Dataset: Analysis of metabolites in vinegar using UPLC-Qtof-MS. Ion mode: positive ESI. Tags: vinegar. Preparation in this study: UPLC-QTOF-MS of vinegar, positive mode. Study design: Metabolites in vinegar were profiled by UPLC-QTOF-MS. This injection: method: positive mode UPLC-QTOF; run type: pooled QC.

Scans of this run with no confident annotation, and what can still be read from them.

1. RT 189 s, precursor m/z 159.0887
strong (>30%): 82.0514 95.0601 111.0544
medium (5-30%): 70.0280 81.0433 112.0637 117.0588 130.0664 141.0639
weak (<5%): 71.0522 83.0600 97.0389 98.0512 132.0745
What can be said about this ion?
Mass differences fit C6H6 to 81.0433. Small ions: 70.0280 C3H4NO+.

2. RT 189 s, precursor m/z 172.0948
strong (>30%): 69.0692 [C5H9+] 81.0701 [C6H9+ (C2H5NO3 lost)] 126.0893 [C7H12NO+ (CH2O2 lost)]
medium (5-30%): 43.0544 [C3H7+] 55.0546 [C4H7+] 79.0548 [C6H7+ (C2H7NO3 lost)] 82.0471 95.0869 [C7H11+ (CH3NO3 lost)] 128.0514 130.0655 142.0669 145.0831 172.0959 [C8H14NO3+ (precursor)]
Annotation?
Best ion formula, uncertain: C8H14NO3+.

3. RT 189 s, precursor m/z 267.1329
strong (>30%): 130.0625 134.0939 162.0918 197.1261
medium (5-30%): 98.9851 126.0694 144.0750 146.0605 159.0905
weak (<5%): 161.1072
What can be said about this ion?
Ranked ion formulas (unconfirmed): C13H19N2O4+, score 0.55. If right, neutral C13H18N2O4, [M+H]+. Assuming C13H19N2O4+: fragment formulas: 197.1261 C10H17N2O2+, 162.0918 C10H12NO+, 161.1072 C10H13N2+, 159.0905 C10H11N2+, 146.0605 C9H8NO+.
